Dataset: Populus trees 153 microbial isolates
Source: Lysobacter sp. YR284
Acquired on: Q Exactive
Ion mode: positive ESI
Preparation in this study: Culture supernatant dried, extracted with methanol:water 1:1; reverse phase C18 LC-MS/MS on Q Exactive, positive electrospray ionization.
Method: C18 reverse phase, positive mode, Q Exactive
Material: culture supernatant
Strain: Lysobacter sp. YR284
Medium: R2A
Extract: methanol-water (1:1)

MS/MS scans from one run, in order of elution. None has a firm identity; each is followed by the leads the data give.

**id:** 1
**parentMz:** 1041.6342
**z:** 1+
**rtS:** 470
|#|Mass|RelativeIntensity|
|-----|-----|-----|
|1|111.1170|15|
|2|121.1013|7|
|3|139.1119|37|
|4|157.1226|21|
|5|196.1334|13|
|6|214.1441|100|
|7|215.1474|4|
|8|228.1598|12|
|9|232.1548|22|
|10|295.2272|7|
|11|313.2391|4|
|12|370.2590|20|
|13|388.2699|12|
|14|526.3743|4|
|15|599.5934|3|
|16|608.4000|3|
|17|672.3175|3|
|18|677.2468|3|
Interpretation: Fragments with one fitting formula: 157.1226 C9H17O2+, 139.1119 C9H15O+, 121.1013 C9H13+, 111.1170 C8H15+. No formula scored well. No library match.

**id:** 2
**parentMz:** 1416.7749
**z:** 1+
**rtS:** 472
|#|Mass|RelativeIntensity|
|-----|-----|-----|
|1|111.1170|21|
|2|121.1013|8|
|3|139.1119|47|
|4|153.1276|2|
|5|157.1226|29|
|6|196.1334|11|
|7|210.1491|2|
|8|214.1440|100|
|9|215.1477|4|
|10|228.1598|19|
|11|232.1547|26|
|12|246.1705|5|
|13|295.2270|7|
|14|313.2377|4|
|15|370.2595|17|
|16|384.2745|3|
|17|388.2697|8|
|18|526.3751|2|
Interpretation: Fragments with one fitting formula: 157.1226 C9H17O2+, 139.1119 C9H15O+, 121.1013 C9H13+, 111.1170 C8H15+. No formula scored well. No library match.

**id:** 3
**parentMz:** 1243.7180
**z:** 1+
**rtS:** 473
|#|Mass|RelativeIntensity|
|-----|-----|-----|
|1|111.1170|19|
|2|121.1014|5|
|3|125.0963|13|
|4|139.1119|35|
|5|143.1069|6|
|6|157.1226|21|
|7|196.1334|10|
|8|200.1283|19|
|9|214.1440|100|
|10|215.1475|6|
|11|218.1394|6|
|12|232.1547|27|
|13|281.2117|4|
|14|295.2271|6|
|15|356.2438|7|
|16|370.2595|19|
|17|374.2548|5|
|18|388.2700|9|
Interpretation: Fragments with one fitting formula: 157.1226 C9H17O2+, 143.1069 C8H15O2+, 139.1119 C9H15O+, 125.0963 C8H13O+, 111.1170 C8H15+. No formula scored well. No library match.
